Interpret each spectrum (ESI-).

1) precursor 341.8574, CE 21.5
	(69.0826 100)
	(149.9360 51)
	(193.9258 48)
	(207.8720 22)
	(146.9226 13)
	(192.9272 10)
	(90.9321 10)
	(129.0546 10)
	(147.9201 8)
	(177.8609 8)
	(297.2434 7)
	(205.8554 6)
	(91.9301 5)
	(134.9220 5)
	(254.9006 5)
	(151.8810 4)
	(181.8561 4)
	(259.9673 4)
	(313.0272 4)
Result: Reads as inorganic or metal-containing ion. Retention 135 s.

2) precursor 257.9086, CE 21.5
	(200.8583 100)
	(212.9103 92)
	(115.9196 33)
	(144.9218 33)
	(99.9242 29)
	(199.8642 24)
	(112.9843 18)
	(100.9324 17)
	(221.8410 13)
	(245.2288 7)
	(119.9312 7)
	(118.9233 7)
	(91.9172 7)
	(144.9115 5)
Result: Reads as inorganic or metal-containing ion. Retention 134 s.

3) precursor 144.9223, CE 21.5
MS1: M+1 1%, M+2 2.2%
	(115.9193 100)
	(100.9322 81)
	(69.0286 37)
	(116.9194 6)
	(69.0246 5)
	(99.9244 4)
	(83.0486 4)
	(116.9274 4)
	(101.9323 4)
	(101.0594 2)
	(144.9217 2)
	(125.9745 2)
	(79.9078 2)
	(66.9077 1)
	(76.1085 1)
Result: Reads as inorganic or metal-containing ion. Retention 135 s.

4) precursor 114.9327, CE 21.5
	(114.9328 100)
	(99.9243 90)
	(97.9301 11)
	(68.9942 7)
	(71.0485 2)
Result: Reads as inorganic or metal-containing ion. This scan alone may not settle the call. Retention 136 s.

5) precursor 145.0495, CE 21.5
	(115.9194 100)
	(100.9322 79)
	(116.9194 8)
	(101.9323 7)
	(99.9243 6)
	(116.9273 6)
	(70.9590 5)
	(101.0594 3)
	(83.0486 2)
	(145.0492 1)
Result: Reads as inorganic or metal-containing ion. The spectrum may be mixed. Retention 136 s.

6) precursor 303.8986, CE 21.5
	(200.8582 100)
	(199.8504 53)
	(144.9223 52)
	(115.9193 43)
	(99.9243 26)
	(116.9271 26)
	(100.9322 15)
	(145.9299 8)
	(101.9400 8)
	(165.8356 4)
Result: Reads as inorganic or metal-containing ion. Retention 135 s.

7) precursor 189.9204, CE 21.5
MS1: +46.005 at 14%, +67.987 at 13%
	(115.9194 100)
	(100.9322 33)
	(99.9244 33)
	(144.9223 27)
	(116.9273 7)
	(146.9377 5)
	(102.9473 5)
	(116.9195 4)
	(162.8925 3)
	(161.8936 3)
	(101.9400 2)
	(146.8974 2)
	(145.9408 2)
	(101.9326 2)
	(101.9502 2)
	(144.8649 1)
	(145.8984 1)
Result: Reads as inorganic or metal-containing ion. Retention 134 s.

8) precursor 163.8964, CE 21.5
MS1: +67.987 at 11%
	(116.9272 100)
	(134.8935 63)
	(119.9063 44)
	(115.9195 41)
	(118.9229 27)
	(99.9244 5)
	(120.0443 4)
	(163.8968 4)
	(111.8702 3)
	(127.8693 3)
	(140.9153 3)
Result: Reads as inorganic or metal-containing ion. Retention 136 s.

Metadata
Organism or sample type: Solanum lycopersicum
Instrument: Thermo Q Exactive Plus Orbitrap
Preparation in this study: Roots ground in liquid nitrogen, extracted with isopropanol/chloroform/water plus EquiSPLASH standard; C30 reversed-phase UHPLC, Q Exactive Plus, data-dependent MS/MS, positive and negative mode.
This injection: extract: isopropanol/chloroform/methanol lipid extraction; treatment: hypoxia (48 h waterlogging); material: roots; method: C30 reversed phase, negative mode; strain: Moneymaker
Data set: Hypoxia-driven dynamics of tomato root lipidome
